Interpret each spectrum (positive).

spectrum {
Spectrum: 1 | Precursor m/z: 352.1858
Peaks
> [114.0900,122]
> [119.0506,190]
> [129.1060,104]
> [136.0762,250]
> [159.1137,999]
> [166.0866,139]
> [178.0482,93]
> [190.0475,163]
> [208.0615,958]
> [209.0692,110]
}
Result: Formula candidates: C17H26N3O5+ (66% of fragment height). Retention time: 2.7 min.

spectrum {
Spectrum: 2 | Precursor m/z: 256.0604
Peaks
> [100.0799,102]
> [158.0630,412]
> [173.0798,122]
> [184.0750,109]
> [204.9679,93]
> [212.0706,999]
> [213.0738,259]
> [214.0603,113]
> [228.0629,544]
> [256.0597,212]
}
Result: C14H10NO4+; most likely C14H9NO4 as [M+H]+. No structure assigned. Retention time: 2.2 min.

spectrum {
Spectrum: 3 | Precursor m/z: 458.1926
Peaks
> [178.0493,299] C9H8NO3+
> [179.0564,57] C6H11O6+
> [206.0824,999] C11H12NO3+
> [207.0839,95]
> [249.1222,57]
> [275.1391,215] C15H19N2O3+
> [371.1217,68]
> [422.1714,119] C23H24N3O5+ (loss of 2 H2O)
> [423.1807,69]
> [440.1773,184]
}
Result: Ion formula probably C23H28N3O7+. (p = 0.58). Retention time: 2.4 min.

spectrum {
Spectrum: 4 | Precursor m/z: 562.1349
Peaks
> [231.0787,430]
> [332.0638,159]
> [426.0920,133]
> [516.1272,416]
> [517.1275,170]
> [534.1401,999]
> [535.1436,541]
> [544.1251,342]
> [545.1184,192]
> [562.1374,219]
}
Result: Neutral losses: H2O to 544.1251, CO to 534.1401. Retention time: 3.8 min.

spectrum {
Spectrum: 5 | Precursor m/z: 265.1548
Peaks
> [103.0548,88] C8H7+
> [110.0682,140]
> [120.0812,999] C8H10N+
> [144.0907,57]
> [166.0867,157] C9H12NO2+ (loss of C5H9NO)
> [168.0858,71]
> [178.0449,97]
> [185.0601,71]
> [201.1383,65] C13H17N2+ (loss of CH2O2 + H2O)
> [220.0958,78]
}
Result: C14H21N2O3+; most likely C14H20N2O3 as [M+H]+. No structure assigned. Likely class: Carboxylic acids and derivatives. This scan alone may not settle the call. (p = 0.91). Retention time: 1.5 min.
Candidates for C14H20N2O3 [M+H]+, with the chance of each: 2-(5-aminopentanoylamino)-3-phenylpropanoic acid, NCCCCC(=O)NC(Cc1ccccc1)C(=O)O, p=0.18; 2-(butan-2-ylcarbamoylamino)-3-phenylpropanoic acid, CCC(C)NC(=O)NC(Cc1ccccc1)C(=O)O, p=0.03; none of these, p=0.79

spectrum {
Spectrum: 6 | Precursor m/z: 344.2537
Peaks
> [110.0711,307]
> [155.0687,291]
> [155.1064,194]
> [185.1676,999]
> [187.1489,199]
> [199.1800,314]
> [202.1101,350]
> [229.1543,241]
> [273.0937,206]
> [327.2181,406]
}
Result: Ion formula probably C17H34N3O4+. This scan alone may not settle the call. Some main peaks are unassigned, so the spectrum may be mixed. Retention time: 3.0 min.

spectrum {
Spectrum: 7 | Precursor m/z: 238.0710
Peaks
> [121.0300,33]
> [151.0392,105] C8H7O3+ (loss of C3H5NO2)
> [163.0424,42]
> [164.0367,55]
> [166.0560,31]
> [177.0468,31]
> [178.0526,38]
> [192.0660,999] C10H10NO3+ (loss of CH2O2)
> [193.0674,111]
> [194.0719,34]
}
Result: C11H12NO5+; most likely C11H11NO5 as [M+H]+. No structure assigned. This scan alone may not settle the call. (p = 0.90). Retention time: 2.2 min.

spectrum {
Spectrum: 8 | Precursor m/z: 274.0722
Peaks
> [107.0514,111]
> [110.0700,86]
> [133.9218,65]
> [158.0588,127]
> [165.0187,999] C8H5O4+
> [166.0234,163]
> [202.0582,97]
> [212.0711,385] C13H10NO2+ (loss of CH2O3)
> [228.0724,279]
> [256.0620,471] C14H10NO4+ (loss of H2O)
}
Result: C14H12NO5+; most likely C14H11NO5 as [M+H]+. No structure assigned. This scan alone may not settle the call. (p = 0.79). Retention time: 1.4 min.

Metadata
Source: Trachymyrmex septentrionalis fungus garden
MS platform: maXis
Run details: material: fungus garden; method: C18 reversed phase, ESI positive, maXis Q-TOF; extract: dichloromethane:methanol 2:1
Title: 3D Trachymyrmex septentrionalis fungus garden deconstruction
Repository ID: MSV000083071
